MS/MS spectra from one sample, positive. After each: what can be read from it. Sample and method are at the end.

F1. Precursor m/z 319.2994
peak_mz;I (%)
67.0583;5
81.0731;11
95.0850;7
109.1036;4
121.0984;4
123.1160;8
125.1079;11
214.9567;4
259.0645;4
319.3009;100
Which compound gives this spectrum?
Best ion formula, uncertain: C22H39O+. A better scan would help confirm this. tR 3.9 min.

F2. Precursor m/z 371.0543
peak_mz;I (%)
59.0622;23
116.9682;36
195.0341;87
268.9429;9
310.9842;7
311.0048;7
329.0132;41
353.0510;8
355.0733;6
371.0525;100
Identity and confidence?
Likely metal adduct ion. tR 3.9 min.

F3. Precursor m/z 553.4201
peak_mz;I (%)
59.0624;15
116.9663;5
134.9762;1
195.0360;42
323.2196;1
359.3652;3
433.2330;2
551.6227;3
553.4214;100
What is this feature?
Best ion formula, uncertain: C31H57N2O6+. Another ion of the same compound would help confirm this. tR 4.0 min.

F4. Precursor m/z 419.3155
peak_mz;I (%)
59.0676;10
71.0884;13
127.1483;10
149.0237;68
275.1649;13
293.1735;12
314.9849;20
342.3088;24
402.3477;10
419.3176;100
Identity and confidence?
The ion is C26H43O4+. tR 4.0 min.

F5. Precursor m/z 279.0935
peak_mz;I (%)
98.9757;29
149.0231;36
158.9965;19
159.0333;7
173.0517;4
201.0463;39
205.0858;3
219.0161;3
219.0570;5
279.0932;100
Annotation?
[M+H]+ of C18H15OP: Triphenylphosphine oxide, O=P(c1ccccc1)(c1ccccc1)c1ccccc1, or an isomer much like it. tR 4.1 min.

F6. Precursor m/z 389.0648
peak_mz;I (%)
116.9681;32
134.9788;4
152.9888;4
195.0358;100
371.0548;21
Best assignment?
Possibly a dimer of the ion at 195.0358. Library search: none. No formula scored well. Precursor loses H2O to 371.0548. tR 4.1 min.

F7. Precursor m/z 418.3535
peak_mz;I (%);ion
59.0641;5;
71.0877;5;
117.0553;4;C5H9O3+
267.2712;11;
341.3073;100;C21H41O3+
365.3156;4;
383.3154;71;C23H43O4+
401.2150;7;
401.3267;79;C23H45O5+
418.3514;29;C23H48NO5+ precursor
What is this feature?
Likely formula C23H44O5 ([M+NH4]+, ion C23H48NO5+). tR 4.1 min.

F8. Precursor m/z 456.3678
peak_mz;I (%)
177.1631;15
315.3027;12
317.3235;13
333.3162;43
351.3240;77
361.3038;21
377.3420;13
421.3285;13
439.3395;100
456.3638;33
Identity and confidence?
Best ion formula, uncertain: C26H50NO5+. Another ion of the same compound would help confirm this. tR 4.1 min.

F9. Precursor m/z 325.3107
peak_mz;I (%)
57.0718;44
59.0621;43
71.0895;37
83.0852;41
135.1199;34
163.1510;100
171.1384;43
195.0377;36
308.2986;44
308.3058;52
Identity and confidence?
The ion is C21H41O2+. A better scan would help confirm this. tR 4.1 min.

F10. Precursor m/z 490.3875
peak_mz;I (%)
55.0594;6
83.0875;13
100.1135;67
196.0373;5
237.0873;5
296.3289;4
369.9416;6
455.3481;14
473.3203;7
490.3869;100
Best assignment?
Best ion formula, uncertain: C30H52NO4+. A better scan would help confirm this. tR 4.2 min.

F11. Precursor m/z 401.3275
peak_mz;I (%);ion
59.0622;24;
280.9234;10;
296.9494;16;
325.3034;7;
340.9824;8;
341.0971;10;
341.3025;45;
360.3248;26;
383.3181;100;C23H43O4+
401.3298;54;C23H45O5+ precursor
Annotation?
Best ion formula, uncertain: C23H45O5+. A better scan would help confirm this. tR 4.2 min.

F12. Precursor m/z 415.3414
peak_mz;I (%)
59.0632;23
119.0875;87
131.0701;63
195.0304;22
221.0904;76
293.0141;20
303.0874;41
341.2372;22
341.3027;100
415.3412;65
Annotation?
The ion is C24H47O5+. A better scan would help confirm this. tR 4.2 min.

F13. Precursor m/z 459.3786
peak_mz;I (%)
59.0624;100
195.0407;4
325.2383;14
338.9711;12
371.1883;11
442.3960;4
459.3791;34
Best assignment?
Best ion formula, uncertain: C25H51N2O5+. Another ion of the same compound would help confirm this. Some main peaks are unassigned, so the spectrum may be mixed. tR 4.2 min.

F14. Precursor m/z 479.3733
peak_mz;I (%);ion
151.0744;7;
153.0556;15;C8H9O3+
165.0921;5;C10H13O2+
191.1080;4;C12H15O2+
321.2338;5;
335.2579;7;C21H35O3+
391.3223;6;C25H43O3+
419.3524;36;C27H47O3+
461.3636;19;C29H49O4+
479.3750;100;C29H51O5+ precursor
What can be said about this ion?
Likely formula C29H50O5 ([M+H]+, ion C29H51O5+). tR 4.2 min.

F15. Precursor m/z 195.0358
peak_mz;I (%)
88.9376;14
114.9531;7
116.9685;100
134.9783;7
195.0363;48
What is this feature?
Likely inorganic or metal-containing ion. tR 4.3 min.

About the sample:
Sample origin: Homo sapiens
This injection: material: fasted plasma; clinical group: healthy control; method: positive mode QTOF
Project: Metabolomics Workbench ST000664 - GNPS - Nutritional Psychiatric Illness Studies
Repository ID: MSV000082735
